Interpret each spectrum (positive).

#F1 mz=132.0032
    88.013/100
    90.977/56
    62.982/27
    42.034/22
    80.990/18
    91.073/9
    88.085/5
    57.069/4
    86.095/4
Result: Reads as inorganic or metal-containing ion. A better scan would help confirm this. Estimated probability 0.78. Retention time: 6.7 min.

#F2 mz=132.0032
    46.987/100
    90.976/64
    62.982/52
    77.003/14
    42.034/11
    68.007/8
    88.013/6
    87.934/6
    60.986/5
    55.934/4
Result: Reads as inorganic or metal-containing ion. Estimated probability 0.80. Retention time: 6.8 min.

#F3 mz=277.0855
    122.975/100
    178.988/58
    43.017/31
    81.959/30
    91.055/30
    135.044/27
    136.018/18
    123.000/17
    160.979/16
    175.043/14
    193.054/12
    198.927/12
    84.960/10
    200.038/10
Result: Reads as calcium adduct ion (CaC12H17N2O3+). A better scan would help confirm this. Estimated probability 0.74. Retention time: 6.8 min.

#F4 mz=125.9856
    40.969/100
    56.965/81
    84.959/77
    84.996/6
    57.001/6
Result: Reads as inorganic or metal-containing ion. Estimated probability 0.65. Retention time: 6.8 min.

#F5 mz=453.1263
    292.119/100
    291.108/38
    184.075/27 "C12H10NO+"
    206.058/14 "C12H9NNaO+"
    143.072/11 "C10H9N+•"
    293.125/10
    207.064/8 "C11H11O4+"
    93.068/8
    236.059/7
    156.043/7 "C10H6NO+"
    309.119/6 "C16H18N2NaO3+"
    156.078/6 "C9H11NNa+"
    292.193/4
Result: Best ion formula, uncertain: C21H22N2NaO8+. This ion alone may not settle the call. Estimated probability 0.70. Retention time: 6.8 min.

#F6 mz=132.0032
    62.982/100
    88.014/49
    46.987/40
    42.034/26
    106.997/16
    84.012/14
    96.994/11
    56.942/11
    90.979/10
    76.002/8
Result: Reads as inorganic or metal-containing ion. Estimated probability 0.80. Retention time: 6.8 min.

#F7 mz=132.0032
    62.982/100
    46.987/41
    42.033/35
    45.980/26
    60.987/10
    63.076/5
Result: Reads as inorganic or metal-containing ion. Estimated probability 0.80. Retention time: 6.8 min.

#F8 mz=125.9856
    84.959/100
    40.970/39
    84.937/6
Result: Reads as inorganic or metal-containing ion. Estimated probability 0.80. Retention time: 6.8 min.

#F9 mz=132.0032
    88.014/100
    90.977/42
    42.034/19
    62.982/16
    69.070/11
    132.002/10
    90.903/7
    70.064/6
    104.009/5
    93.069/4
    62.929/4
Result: Reads as inorganic or metal-containing ion. A better scan would help confirm this. Estimated probability 0.78. Retention time: 6.8 min.

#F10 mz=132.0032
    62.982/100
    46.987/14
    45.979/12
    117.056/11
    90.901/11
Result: Reads as inorganic or metal-containing ion. Estimated probability 0.80. Retention time: 6.8 min.

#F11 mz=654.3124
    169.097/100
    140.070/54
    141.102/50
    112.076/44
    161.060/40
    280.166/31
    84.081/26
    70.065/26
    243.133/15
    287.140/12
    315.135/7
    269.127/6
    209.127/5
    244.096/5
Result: By mass alone: 169.097 C8H13N2O2+, 141.102 C7H13N2O+, 140.070 C7H10NO2+, 112.076 C6H10NO+, 84.081 C5H10N+, 70.065 C4H8N+. Retention time: 6.9 min.

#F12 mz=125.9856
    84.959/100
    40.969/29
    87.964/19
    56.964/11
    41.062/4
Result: Reads as inorganic or metal-containing ion. Estimated probability 0.80. Retention time: 6.9 min.

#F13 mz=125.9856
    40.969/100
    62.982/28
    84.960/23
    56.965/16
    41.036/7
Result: Reads as inorganic or metal-containing ion. Estimated probability 0.80. Retention time: 6.9 min.

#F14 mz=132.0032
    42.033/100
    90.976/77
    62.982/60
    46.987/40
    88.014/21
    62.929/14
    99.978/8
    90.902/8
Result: Reads as inorganic or metal-containing ion. Estimated probability 0.80. Retention time: 6.9 min.

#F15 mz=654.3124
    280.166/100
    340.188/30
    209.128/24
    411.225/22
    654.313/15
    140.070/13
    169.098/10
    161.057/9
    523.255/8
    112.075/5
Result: By mass alone: 140.070 C7H10NO2+, 112.075 C6H10NO+. Retention time: 6.9 min.

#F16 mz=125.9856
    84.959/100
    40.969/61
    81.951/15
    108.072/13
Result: Reads as inorganic or metal-containing ion. Estimated probability 0.80. Retention time: 6.9 min.

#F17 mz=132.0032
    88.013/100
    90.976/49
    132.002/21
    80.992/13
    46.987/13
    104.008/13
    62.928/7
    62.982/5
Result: Reads as inorganic or metal-containing ion. A better scan would help confirm this. Estimated probability 0.78. Retention time: 6.9 min.

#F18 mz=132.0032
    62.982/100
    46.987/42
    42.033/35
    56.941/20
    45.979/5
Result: Reads as inorganic or metal-containing ion. Estimated probability 0.80. Retention time: 6.9 min.

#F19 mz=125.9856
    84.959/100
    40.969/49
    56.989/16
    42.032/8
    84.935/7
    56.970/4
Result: Reads as inorganic or metal-containing ion. Estimated probability 0.80. Retention time: 6.9 min.

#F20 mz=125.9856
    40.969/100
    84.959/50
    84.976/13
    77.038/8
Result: Reads as inorganic or metal-containing ion. A better scan would help confirm this. Estimated probability 0.78. Retention time: 6.9 min.

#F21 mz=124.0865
    42.033/100 "C2H4N+"
    55.934/17
    51.938/16
    66.032/9
    45.978/4
Result: Ion C6H10N3+, likely [M+H]+ of C6H9N3; structure open. A better scan would help confirm this. Estimated probability 0.83. Retention time: 6.9 min.
Structure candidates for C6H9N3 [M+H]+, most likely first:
32% 2-amino-4,6-dimethylpyrimidine, Cc1cc(C)nc(N)n1
6% 2,5-dimethylpyrimidin-4-amine, Cc1ncc(C)c(N)n1
5% benzene-1,3,5-triamine, Nc1cc(N)cc(N)c1
57% not listed

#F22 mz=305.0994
    136.049/100
    155.044/77
    185.095/71 "C13H13O+"
    126.018/59
    230.209/43
    107.025/42
    185.056/38 "C10H10NaO2+"
    199.075/38 "C13H11O2+"
    305.099/18 "C14H18NaO6+ (precursor)"
    237.064/13
    230.244/5
Result: Ion C14H18NaO6+, likely [M+Na]+ of C14H18O6; structure open. This ion alone may not settle the call. Estimated probability 0.73. Retention time: 6.9 min.

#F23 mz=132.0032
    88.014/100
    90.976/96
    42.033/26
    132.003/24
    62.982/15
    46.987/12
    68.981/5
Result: Reads as inorganic or metal-containing ion. A better scan would help confirm this. Estimated probability 0.78. Retention time: 6.9 min.

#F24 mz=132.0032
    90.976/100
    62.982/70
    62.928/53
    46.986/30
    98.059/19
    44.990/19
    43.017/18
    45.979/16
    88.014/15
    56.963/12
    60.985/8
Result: Reads as inorganic or metal-containing ion. Estimated probability 0.80. Retention time: 6.9 min.

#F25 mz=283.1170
    189.090/100 "C12H13O2+"
    188.083/100 "C12H12O2+•"
    205.085/78 "C12H13O3+"
    173.059/70 "C11H9O2+"
    145.064/50 "C10H9O+"
    161.096/40 "C11H13O+"
    221.118/27
    237.113/27
    177.056/23
    103.053/20
    129.069/19 "C10H9+"
    191.070/19 "C11H11O3+"
    174.067/17 "C11H10O2+•"
    121.064/16 "C8H9O+"
Result: Ion C14H19O6+, likely [M+H]+ of C14H18O6; structure open. Estimated probability 0.82. Retention time: 7.0 min.

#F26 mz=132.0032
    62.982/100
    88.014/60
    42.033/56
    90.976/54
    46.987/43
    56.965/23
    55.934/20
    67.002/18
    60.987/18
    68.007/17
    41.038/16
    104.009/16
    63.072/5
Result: Reads as inorganic or metal-containing ion. Estimated probability 0.80. Retention time: 7.0 min.

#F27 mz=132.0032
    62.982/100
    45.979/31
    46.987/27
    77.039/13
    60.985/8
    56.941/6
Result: Reads as inorganic or metal-containing ion. Estimated probability 0.80. Retention time: 7.0 min.

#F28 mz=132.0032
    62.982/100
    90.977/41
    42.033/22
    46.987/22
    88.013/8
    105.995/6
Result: Reads as inorganic or metal-containing ion. Estimated probability 0.80. Retention time: 7.0 min.

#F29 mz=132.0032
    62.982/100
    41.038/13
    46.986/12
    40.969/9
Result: Reads as inorganic or metal-containing ion. Estimated probability 0.80. Retention time: 7.0 min.

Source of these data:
Source: Aspergillus section Flavi
MS platform: Agilent Quadrupole Time-of-Flight LC/MS
Preparation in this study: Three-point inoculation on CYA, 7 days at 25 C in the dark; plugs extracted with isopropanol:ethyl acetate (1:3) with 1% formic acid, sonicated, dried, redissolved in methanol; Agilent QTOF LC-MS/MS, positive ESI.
Sample metadata: time: 7 days; extract: isopropanol:ethyl acetate (1:3) with 1% formic acid; medium: Czapek yeast agar (CYA); material: agar culture plugs
Dataset: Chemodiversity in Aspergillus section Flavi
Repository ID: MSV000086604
